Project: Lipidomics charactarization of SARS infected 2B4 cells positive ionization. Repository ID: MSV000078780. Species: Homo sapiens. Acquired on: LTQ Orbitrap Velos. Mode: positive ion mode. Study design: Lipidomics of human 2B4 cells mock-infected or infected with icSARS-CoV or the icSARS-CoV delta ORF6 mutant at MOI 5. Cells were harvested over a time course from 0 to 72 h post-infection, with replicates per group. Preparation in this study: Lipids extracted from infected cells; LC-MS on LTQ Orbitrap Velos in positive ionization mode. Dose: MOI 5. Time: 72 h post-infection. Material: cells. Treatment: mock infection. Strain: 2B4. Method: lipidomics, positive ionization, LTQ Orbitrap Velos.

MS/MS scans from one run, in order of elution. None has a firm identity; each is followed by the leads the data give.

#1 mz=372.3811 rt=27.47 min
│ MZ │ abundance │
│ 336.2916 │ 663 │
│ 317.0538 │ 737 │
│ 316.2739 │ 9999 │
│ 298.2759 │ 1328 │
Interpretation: Composition C23H50NO2+; not identified further. This scan alone may not settle the call. Some main peaks are unassigned, so the spectrum may be mixed.

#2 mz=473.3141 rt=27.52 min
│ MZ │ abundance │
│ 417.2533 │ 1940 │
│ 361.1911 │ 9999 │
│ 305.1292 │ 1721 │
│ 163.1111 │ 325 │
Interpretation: Ion formula probably C29H46O3P+. Class: Benzene and substituted derivatives. Confidence 0.72.
Possible structures for C29H45O3P [M+H]+ (probability): CC(C)(C)c1ccc(OP(C)(=O)Oc2ccc(C(C)(C)C)cc2C(C)(C)C)c(C(C)(C)C)c1, p=0.30 | bis(2,4-ditert-butylphenyl) methyl phosphite, COP(Oc1ccc(C(C)(C)C)cc1C(C)(C)C)Oc1ccc(C(C)(C)C)cc1C(C)(C)C, p=0.11 | Cc1cc(C(C)(C)C)c(OP(O)Oc2ccc(C(C)(C)C)cc2C(C)(C)C)c(C(C)(C)C)c1, p=0.04 | Cc1cc(C(C)(C)C)cc(C(C)(C)C)c1OP(O)Oc1ccc(C(C)(C)C)cc1C(C)(C)C, p=0.03 | none of these, p=0.52
Peak formulas, by exact mass: 305.1292 C17H22O3P+ | 361.1911 C21H30O3P+ | 417.2533 C25H38O3P+ loss of C4H8

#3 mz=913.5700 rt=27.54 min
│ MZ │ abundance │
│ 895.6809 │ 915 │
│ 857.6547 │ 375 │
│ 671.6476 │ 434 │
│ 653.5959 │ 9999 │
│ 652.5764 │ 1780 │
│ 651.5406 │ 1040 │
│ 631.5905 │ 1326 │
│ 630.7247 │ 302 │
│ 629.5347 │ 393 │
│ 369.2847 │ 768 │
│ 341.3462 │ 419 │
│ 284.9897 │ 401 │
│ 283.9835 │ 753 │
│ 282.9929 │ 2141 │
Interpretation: Likely formula C47H87O13P ([M+Na]+, ion C47H87NaO13P+). This scan alone may not settle the call. Confidence 0.76.
Peak formulas, by exact mass: 651.5406 C38H77NaO4P+ | 652.5764 C44H76O3+•

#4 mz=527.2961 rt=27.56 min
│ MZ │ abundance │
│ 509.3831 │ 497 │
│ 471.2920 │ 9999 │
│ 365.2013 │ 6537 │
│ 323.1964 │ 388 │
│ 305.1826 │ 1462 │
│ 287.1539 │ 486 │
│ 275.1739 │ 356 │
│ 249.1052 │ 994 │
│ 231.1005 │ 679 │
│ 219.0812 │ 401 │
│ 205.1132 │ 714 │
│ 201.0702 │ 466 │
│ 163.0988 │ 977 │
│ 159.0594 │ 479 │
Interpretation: Ion formula probably C31H43O7+. This scan alone may not settle the call. Some main peaks are unassigned, so the spectrum may be mixed.

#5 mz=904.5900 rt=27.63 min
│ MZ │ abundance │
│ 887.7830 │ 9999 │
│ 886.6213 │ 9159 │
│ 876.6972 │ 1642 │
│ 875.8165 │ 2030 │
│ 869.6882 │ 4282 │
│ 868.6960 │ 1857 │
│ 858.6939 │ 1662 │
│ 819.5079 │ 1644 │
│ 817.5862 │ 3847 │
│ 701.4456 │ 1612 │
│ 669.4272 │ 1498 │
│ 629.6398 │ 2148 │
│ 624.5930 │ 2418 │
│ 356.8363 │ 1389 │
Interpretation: Ion formula probably C47H87NO13P+. This scan alone may not settle the call. Some main peaks are unassigned, so the spectrum may be mixed.

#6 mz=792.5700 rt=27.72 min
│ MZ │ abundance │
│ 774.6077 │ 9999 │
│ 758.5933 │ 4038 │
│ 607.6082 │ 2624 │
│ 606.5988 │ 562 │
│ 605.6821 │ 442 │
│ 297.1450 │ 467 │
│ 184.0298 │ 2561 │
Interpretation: Ion formula probably C42H83NO10P+. Some main peaks are unassigned, so the spectrum may be mixed.

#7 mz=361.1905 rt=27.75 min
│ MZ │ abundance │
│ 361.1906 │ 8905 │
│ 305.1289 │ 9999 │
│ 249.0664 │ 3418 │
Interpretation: Ion formula probably C21H30O3P+. Class: Benzene and substituted derivatives. Confidence 0.63.
Possible structures for C21H29O3P [M+H]+ (probability): CC(C)(C)c1ccc(OP(C)(=O)Oc2ccc(C(C)(C)C)cc2)cc1, p=0.19 | CC(C)(C)c1ccccc1OP(C)(=O)Oc1ccccc1C(C)(C)C (in silico), p=0.03 | none of these, p=0.78
Peak formulas, by exact mass: 249.0664 C13H14O3P+ | 305.1289 C17H22O3P+ loss of C4H8 | 361.1906 precursor

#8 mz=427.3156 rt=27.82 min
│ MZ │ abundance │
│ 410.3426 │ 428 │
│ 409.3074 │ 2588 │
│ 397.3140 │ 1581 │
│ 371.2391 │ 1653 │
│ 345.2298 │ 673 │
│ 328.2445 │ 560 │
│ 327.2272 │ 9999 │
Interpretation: Formula candidates: C23H43N2O5+ (score 0.19, explains 37%); C26H44NaO3+ (score 0.14, explains 40%).

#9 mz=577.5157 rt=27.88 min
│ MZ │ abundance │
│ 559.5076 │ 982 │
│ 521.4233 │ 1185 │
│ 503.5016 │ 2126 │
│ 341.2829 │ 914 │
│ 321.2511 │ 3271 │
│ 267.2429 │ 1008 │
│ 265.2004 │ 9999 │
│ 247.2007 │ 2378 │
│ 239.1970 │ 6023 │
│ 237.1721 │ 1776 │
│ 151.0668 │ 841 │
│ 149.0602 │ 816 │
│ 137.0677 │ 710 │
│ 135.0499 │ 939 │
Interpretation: Composition C37H69O4+; not identified further. This scan alone may not settle the call.

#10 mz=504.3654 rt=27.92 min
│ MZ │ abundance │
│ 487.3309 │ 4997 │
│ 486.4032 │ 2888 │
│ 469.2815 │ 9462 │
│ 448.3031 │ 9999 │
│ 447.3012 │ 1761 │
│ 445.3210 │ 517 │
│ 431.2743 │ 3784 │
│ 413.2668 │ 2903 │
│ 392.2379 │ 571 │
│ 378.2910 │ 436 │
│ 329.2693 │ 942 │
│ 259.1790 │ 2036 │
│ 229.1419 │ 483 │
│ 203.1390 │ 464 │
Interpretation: Ion formula probably C30H50NO5+. This scan alone may not settle the call.

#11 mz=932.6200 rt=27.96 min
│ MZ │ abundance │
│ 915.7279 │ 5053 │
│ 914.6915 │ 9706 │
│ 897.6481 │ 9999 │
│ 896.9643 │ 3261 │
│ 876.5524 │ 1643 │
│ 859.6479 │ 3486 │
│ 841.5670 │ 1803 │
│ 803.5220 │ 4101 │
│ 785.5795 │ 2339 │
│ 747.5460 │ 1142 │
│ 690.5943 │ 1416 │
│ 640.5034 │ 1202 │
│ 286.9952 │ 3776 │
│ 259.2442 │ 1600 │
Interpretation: Ion formula probably C49H91NO13P+. This scan alone may not settle the call.

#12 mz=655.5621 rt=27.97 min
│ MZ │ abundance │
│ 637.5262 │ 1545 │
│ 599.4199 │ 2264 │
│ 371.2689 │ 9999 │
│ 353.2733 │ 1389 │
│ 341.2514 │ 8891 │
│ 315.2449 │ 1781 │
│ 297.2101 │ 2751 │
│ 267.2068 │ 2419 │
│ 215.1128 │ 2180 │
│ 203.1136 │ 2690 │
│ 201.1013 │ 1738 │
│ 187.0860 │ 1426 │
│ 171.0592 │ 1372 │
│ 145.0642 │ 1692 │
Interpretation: Composition C43H75O4+; not identified further. This scan alone may not settle the call. Some main peaks are unassigned, so the spectrum may be mixed.

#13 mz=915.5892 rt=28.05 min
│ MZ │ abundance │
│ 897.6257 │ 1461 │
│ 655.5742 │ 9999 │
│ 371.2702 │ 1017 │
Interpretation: Tentatively the lipid PI 40:4 (C49H87O13P, [M+H]+). This scan alone may not settle the call. Confidence 0.68.
Peak formulas, by exact mass: 655.5742 C40H80O4P+

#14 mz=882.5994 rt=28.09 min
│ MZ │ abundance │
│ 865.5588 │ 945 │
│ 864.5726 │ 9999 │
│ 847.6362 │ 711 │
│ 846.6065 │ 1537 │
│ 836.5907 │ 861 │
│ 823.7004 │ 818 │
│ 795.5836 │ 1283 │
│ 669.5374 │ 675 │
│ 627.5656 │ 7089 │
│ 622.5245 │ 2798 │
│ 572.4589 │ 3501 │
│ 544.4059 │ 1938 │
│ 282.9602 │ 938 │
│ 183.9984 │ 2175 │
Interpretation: Ion formula probably C45H89NO13P+. This ion alone may not settle the call.

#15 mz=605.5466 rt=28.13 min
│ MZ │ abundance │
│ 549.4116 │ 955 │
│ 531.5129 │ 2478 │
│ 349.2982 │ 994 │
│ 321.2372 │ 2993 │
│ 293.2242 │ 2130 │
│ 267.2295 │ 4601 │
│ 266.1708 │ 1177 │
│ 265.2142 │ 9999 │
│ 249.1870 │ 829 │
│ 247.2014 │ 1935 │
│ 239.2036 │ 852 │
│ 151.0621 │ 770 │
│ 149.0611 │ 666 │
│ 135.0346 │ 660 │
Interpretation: Ion formula probably C39H73O4+. Confidence 0.75.
Peak formulas, by exact mass: 265.2142 C17H29O2+ | 293.2242 C22H29+ | 531.5129 C36H67O2+ loss of C3H6O2

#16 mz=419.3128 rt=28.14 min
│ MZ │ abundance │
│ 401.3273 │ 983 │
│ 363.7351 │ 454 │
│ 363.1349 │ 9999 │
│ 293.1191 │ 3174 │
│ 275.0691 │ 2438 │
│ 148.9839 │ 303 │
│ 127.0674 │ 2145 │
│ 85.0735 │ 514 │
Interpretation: Composition C26H43O4+; not identified further. This scan alone may not settle the call. Some main peaks are unassigned, so the spectrum may be mixed.

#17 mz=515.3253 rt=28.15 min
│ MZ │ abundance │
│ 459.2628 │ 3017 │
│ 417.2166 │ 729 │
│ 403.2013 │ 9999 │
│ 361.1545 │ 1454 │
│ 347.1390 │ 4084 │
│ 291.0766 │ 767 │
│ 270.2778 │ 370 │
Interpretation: Likely formula C31H47O4P ([M+H]+, ion C31H48O4P+). Confidence 0.84.
Peak formulas, by exact mass: 291.0766 C15H16O4P+ | 347.1390 C19H24O4P+ | 361.1545 C20H26O4P+ | 403.2013 C23H32O4P+ | 417.2166 C24H34O4P+ loss of C7H14 | 459.2628 C27H40O4P+ loss of C4H8

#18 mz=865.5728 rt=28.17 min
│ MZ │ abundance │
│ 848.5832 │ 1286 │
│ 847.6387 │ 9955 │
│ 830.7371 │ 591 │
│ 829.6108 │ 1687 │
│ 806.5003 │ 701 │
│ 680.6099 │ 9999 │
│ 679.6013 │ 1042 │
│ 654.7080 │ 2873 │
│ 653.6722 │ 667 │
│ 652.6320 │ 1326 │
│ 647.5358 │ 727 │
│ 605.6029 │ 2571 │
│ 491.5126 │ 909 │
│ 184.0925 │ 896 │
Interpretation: Ion formula probably C45H86O13P+. This ion alone may not settle the call.

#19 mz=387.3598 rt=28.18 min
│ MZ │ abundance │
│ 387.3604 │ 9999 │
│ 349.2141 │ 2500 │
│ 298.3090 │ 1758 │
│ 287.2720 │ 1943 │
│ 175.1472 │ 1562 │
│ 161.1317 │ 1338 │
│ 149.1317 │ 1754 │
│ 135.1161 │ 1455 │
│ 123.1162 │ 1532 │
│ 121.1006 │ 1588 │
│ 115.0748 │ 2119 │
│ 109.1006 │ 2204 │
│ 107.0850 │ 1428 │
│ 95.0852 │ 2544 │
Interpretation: Likely formula C27H46O ([M+H]+, ion C27H47O+). Class: Steroids and steroid derivatives. Confidence 0.83.
Possible structures for C27H46O [M+H]+ (probability): CC(C)CCCC(C)C1CCC2C3CCC4CC(O)CCC4(C)C3=CCC12C, p=0.11 | none of these, p=0.89
Peak formulas, by exact mass: 95.0852 C7H11+ | 107.0850 C8H11+ | 109.1006 C8H13+ | 121.1006 C9H13+ | 123.1162 C9H15+ | 135.1161 C10H15+ | 149.1317 C11H17+ | 161.1317 C12H17+ | 175.1472 C13H19+ | 287.2720 C21H35+ | 387.3604 precursor

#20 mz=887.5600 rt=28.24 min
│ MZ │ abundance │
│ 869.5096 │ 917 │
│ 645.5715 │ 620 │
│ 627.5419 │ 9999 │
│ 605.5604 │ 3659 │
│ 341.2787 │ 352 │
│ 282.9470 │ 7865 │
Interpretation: Ion formula probably C47H84O13P+. This scan alone may not settle the call. Confidence 0.75.
Peak formulas, by exact mass: 282.9470 C6H4O11P+

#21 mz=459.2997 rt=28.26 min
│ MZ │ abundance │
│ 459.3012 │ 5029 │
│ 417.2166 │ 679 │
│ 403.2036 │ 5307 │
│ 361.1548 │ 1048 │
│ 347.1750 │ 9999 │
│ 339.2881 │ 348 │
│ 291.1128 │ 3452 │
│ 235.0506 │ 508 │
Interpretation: Likely formula C28H43O3P ([M+H]+, ion C28H44O3P+). Class: Benzene and substituted derivatives. Confidence 0.80.
Possible structures for C28H43O3P [M+H]+ (probability): bis(2,4-ditert-butylphenyl) hydrogen phosphite, CC(C)(C)c1ccc(OP(O)Oc2ccc(C(C)(C)C)cc2C(C)(C)C)c(C(C)(C)C)c1, p=0.24 | CC(C)(C)CC(C)(C)c1ccc(OP(O)Oc2ccc(C(C)(C)CC(C)(C)C)cc2)cc1, p=0.05 | bis(3,4-ditert-butylphenyl) hydrogen phosphite, CC(C)(C)c1ccc(OP(O)Oc2ccc(C(C)(C)C)c(C(C)(C)C)c2)cc1C(C)(C)C, p=0.05 | bis(4-tert-butylphenyl) 2-ethylhexyl phosphite, CCCCC(CC)COP(Oc1ccc(C(C)(C)C)cc1)Oc1ccc(C(C)(C)C)cc1, p=0.04 | bis(2,6-ditert-butylphenyl) hydrogen phosphite, CC(C)(C)c1cccc(C(C)(C)C)c1OP(O)Oc1c(C(C)(C)C)cccc1C(C)(C)C, p=0.04 | none of these, p=0.58
Peak formulas, by exact mass: 235.0506 C12H12O3P+ | 291.1128 C16H20O3P+ | 347.1750 C20H28O3P+ | 459.3012 precursor

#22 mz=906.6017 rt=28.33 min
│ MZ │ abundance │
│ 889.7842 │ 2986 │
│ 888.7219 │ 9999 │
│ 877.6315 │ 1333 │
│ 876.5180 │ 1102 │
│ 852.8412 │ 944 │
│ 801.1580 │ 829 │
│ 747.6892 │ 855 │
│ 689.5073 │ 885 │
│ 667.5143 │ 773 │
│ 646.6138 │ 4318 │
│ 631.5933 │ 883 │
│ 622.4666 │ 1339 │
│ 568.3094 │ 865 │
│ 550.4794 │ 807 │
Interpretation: Ion formula probably C47H89NO13P+. Some main peaks are unassigned, so the spectrum may be mixed.

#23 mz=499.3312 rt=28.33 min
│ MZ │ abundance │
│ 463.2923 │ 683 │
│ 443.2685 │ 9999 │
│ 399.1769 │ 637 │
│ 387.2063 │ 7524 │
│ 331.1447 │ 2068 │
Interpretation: Precursor loses C4H8 to 443.2685. Formula candidates: C31H48O3P+ (score 0.19, explains 62%).

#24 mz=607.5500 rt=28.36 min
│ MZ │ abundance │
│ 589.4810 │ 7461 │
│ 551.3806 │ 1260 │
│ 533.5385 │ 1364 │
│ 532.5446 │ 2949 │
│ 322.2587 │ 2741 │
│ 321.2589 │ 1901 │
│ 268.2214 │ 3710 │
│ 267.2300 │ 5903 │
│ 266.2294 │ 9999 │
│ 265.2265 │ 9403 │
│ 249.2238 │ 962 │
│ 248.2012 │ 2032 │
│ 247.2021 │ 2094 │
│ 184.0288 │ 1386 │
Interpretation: Unassigned.

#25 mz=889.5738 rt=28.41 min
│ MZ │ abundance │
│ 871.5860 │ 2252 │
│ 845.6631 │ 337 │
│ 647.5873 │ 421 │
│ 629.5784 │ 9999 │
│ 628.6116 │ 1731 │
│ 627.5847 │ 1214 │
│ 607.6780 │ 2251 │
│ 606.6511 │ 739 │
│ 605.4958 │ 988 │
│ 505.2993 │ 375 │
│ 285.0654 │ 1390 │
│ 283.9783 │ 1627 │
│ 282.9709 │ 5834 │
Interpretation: Ion formula probably C47H86O13P+. This scan alone may not settle the call.

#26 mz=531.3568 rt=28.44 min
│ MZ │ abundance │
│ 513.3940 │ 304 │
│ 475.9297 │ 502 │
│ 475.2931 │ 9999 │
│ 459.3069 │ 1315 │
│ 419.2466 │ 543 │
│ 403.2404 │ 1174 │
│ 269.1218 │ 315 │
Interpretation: Ion formula probably C32H52O4P+. Class: Benzene and substituted derivatives. This scan alone may not settle the call. Confidence 0.73.
Possible structures for C32H51O4P [M+H]+ (probability): CC(C)(C)c1ccc(OP(OCCCCO)Oc2ccc(C(C)(C)C)cc2C(C)(C)C)c(C(C)(C)C)c1 (in silico), p=0.10 | none of these, p=0.90
Peak formulas, by exact mass: 475.2931 C28H44O4P+ loss of C4H8

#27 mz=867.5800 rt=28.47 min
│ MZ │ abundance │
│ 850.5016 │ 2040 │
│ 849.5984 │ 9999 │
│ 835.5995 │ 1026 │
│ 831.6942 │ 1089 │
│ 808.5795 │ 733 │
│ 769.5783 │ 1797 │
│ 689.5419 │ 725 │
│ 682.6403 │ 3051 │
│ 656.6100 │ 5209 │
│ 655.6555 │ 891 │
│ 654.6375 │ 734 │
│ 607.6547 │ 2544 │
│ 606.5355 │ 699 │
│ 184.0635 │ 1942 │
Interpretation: Ion formula probably C47H84N2O10P+. This ion alone may not settle the call.

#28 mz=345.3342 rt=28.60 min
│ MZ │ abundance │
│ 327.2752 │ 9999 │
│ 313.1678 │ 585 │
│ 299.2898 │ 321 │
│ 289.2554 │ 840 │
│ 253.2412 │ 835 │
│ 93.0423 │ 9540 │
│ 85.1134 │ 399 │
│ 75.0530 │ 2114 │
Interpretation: Ion formula probably C21H45O3+. This scan alone may not settle the call. Some main peaks are unassigned, so the spectrum may be mixed.

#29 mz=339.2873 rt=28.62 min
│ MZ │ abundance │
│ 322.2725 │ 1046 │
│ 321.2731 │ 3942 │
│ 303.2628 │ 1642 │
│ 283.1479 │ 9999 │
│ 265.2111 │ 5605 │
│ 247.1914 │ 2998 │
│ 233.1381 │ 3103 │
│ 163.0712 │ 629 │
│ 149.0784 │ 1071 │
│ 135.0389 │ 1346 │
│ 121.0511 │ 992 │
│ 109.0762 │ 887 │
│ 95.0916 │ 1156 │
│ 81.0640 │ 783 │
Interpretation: Composition C21H39O3+; not identified further. This scan alone may not settle the call. Some main peaks are unassigned, so the spectrum may be mixed.
